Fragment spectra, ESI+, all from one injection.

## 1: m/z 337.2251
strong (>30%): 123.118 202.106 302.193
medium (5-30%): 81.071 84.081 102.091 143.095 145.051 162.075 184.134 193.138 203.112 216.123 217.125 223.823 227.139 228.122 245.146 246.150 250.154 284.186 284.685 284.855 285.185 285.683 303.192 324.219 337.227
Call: Fragments with one fitting formula: 123.118 C9H15+, 84.081 C5H10N+, 81.071 C6H9+. Elutes at 756 s.

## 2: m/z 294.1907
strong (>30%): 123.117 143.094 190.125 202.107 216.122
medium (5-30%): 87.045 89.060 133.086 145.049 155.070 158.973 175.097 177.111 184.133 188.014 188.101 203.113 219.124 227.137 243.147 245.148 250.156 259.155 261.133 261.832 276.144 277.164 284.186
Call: Precursor loses H2O + NH3 to 259.155. Fragments with one fitting formula: 123.117 C9H15+, 89.060 C4H9O2+, 87.045 C4H7O2+. Elutes at 783 s.

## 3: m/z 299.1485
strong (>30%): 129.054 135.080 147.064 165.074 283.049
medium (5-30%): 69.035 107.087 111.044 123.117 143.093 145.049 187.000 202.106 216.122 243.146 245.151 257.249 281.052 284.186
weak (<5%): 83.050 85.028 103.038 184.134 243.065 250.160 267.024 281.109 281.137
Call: Ion formula C15H23O6+; adduct and structure open. A better scan would help confirm this. Elutes at 813 s.

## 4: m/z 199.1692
strong (>30%): 111.117 [C8H15+ (loss of C4H8O2)] 199.170 [C12H23O2+ precursor]
medium (5-30%): 69.072 111.041 157.978 171.100
weak (<5%): 55.057 181.080
Call: Ion formula C12H23O2+; adduct and structure open. A better scan would help confirm this. Confidence 0.96. Elutes at 759 s.

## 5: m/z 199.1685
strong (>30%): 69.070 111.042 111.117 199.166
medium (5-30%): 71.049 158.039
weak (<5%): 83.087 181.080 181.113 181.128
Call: Fragments with one fitting formula: 111.117 C8H15+, 69.070 C5H9+. Elutes at 776 s.

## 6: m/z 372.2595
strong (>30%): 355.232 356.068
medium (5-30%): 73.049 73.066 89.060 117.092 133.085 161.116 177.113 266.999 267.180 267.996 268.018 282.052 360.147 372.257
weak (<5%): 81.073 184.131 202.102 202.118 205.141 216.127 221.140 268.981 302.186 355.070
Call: Fragments with one fitting formula: 89.060 C4H9O2+, 73.066 C4H9O+. Elutes at 788 s.

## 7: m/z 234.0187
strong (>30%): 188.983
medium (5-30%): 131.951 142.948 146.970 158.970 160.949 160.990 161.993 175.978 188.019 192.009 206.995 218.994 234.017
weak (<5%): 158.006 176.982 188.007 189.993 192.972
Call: Reads as inorganic or metal-containing ion. Confidence 0.80. Elutes at 759 s.

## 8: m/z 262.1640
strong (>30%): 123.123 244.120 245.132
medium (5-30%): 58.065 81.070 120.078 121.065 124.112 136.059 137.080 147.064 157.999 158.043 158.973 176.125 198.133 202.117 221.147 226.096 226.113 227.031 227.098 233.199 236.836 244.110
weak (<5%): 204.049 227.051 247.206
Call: Fragments with one fitting formula: 81.070 C6H9+, 58.065 C3H8N+. Elutes at 806 s.

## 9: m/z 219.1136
strong (>30%): 159.091 [C10H11N2+ (loss of C2H4O2)] 219.111 [C12H15N2O2+ precursor]
medium (5-30%): 160.075 [C10H10NO+ (loss of C2H5NO)] 177.102 [C10H13N2O+ (loss of C2H2O)] 201.102 [C12H13N2O+ (loss of H2O)] 203.140
weak (<5%): 120.082 150.074 151.080 163.109 173.010 177.990
Call: Tentatively N-Acetylserotonin, CC(=O)NCCc1c[nH]c2ccc(O)cc12 (C12H14N2O2, [M+H]+). Confidence 0.54. Elutes at 736 s.
Possible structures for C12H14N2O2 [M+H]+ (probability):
N-Acetylserotonin, CC(=O)NCCc1c[nH]c2ccc(O)cc12 54%
other 46%

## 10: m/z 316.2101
strong (>30%): 123.116 [C9H15+] 143.093 202.106 [C9H16NO4+] 216.120 316.212 [C16H30NO5+ precursor]
medium (5-30%): 81.071 [C6H9+] 145.048 [C6H9O4+] 159.062 162.074 176.088 184.132 [C10H18NO2+] 190.123 195.078 203.107 227.139 228.120 243.147 245.154 [C16H21O2+ (loss of H9NO3)] 246.132 [C11H20NO5+ (loss of C5H10)] 250.153 258.058 272.174 275.042 282.044 284.186 [C15H26NO4+ (loss of CH4O)] 285.184 286.051 298.135
Call: Tentative composition C16H30NO5+. The call may need more than this one scan. Confidence 0.70. Elutes at 784 s.
Possible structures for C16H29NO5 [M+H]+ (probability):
COC(=O)CCC(=O)OCCN1C(C)(C)CC(O)CC1(C)C 44%
other 56%

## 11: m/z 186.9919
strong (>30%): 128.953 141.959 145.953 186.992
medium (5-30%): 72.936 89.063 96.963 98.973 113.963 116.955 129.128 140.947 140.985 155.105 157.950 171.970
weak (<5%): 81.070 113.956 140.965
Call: Reads as inorganic or metal-containing ion. Confidence 0.80. Elutes at 759 s.

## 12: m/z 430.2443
strong (>30%): 216.122 [C10H18NO4+] 430.242 [C21H36NO8+ precursor]
medium (5-30%): 123.117 [C9H15+] 159.065 [C7H11O4+ (*CCOC(=O)CCC(=O)OC)] 176.092 [C7H14NO4+] 242.139 [C12H20NO4+] 298.201 [C16H28NO4+]
weak (<5%): 255.159
Call: Likely COC(=O)CCC(=O)OCCN1C(C)(C)CC(OC(=O)CCC(=O)OC)CC1(C)C (C21H35NO8, [M+H]+). Class: Carboxylic acids and derivatives. Confidence 0.76. Elutes at 817 s.
Possible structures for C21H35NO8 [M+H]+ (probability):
COC(=O)CCC(=O)OCCN1C(C)(C)CC(OC(=O)CCC(=O)OC)CC1(C)C 76%
other 24%

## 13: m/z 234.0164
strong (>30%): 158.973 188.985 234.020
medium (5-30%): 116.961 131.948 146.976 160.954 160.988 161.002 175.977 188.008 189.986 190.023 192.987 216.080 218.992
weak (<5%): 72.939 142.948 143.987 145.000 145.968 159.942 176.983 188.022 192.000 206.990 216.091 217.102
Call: Reads as inorganic or metal-containing ion. Confidence 0.80. Elutes at 790 s.

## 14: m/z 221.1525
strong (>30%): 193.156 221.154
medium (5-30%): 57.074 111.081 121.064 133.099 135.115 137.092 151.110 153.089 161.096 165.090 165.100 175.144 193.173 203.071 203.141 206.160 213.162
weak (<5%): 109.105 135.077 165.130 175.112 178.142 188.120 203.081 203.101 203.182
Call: Ion formula C14H21O2+; adduct and structure open. A better scan would help confirm this. Elutes at 790 s.

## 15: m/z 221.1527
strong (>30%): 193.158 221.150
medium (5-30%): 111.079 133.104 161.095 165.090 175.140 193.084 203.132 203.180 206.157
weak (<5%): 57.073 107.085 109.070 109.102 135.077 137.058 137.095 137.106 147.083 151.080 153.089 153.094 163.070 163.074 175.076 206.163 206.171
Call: Precursor loses CO to 193.158, C4H8 to 165.090. Fragments with one fitting formula: 109.102 C8H13+. Elutes at 759 s.

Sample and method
Mass spectrometer: TripleTOF 5600
Sample: method: TripleTOF 5600+ positive, Phenyl-Hexyl nanoLC; run type: pooled QC
Project: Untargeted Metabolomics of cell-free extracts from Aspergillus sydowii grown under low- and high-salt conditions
Tags: untargeted metabolomics, exometabolome, aspergillus
Accession: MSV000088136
